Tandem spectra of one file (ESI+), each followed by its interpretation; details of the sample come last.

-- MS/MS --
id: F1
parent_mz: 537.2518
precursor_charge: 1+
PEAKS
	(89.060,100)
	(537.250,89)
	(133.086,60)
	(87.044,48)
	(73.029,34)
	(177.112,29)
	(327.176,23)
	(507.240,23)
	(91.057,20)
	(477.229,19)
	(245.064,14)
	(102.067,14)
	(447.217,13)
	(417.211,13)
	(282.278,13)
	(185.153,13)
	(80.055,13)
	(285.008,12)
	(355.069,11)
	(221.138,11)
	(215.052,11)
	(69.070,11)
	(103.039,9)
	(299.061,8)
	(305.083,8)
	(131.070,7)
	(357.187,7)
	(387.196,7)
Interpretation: Tentative formulas, best first: C28H41O8S+ 0.14. Small ions: 133.086 C6H13O3+, 131.070 C6H11O3+, 103.039 C4H7O3+, 89.060 C4H9O2+, 87.044 C4H7O2+, 73.029 C3H5O2+, 69.070 C5H9+. Often a marker: 133.086 (polyethylene glycol unit), 89.060 (polyethylene glycol unit); isomers are possible. RT = 164 s

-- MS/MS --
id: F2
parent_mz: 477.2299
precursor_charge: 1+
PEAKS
	(89.060,100) (C4H9O2+)
	(477.230,98) (precursor)
	(133.086,60) (C6H13O3+)
	(327.177,24) (C15H28NaO6+ loss of C5H10O5)
	(447.220,24) (C19H36NaO10+ loss of CH2O)
	(177.112,19) (C8H17O4+)
	(417.209,19) (C18H34NaO9+ loss of C2H4O2)
	(387.200,12)
	(185.154,10) (C11H21O2+)
	(87.044,10) (C4H7O2+)
	(459.280,9)
	(69.070,8) (C5H9+)
	(245.063,7) (C8H14NaO7+)
	(215.053,7) (C7H12NaO6+)
	(357.189,6) (C16H30NaO7+ loss of C4H8O4)
	(103.039,6) (C4H7O3+)
	(90.063,6)
	(134.089,6)
	(297.166,5)
	(275.074,5) (C9H16NaO8+)
	(83.085,5) (C6H11+)
	(447.346,3)
	(460.285,3)
Interpretation: Ion C20H38NaO11+, likely [M+Na]+ of C20H38O11; structure open. Another ion of the same compound would help confirm this. Estimated probability 0.77. RT = 165 s

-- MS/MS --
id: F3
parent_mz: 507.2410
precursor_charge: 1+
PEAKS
	(507.241,100) (precursor)
	(477.230,24) (C20H38NaO11+ loss of CH2O)
	(327.177,23) (C15H28NaO6+ loss of C6H12O6)
	(447.220,17) (C19H36NaO10+ loss of C2H4O2)
	(417.210,14) (C18H34NaO9+ loss of C3H6O3)
	(387.198,12) (C17H32NaO8+ loss of C4H8O4)
	(245.063,11) (C8H14NaO7+)
	(185.154,11) (C11H21O2+)
	(103.039,10) (C4H7O3+)
	(69.070,9) (C5H9+)
	(89.060,9) (C4H9O2+)
	(215.053,8) (C7H12NaO6+)
	(275.073,8) (C9H16NaO8+)
	(171.014,7) (C3H7O8+)
	(133.086,6) (C6H13O3+)
	(297.167,6) (C14H26NaO5+)
	(305.084,5) (C10H18NaO9+)
	(357.188,5) (C16H30NaO7+ loss of C5H10O5)
	(83.086,4) (C6H11+)
	(87.044,4) (C4H7O2+)
	(73.029,4) (C3H5O2+)
	(185.042,3) (C6H10NaO5+)
	(177.112,3) (C8H17O4+)
	(335.094,2) (C11H20NaO10+ loss of C10H20O2)
	(155.143,2) (C10H19O+)
	(448.220,1)
	(472.371,1)
	(57.070,1) (C4H9+)
Interpretation: Ion C21H40NaO12+, likely [M+Na]+ of C21H40O12; structure open. Another ion of the same compound would help confirm this. Estimated probability 0.83. RT = 167 s

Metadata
MS platform: Q Exactive
Run type: blank
Method: Kinetex 1.3 um C18
Project: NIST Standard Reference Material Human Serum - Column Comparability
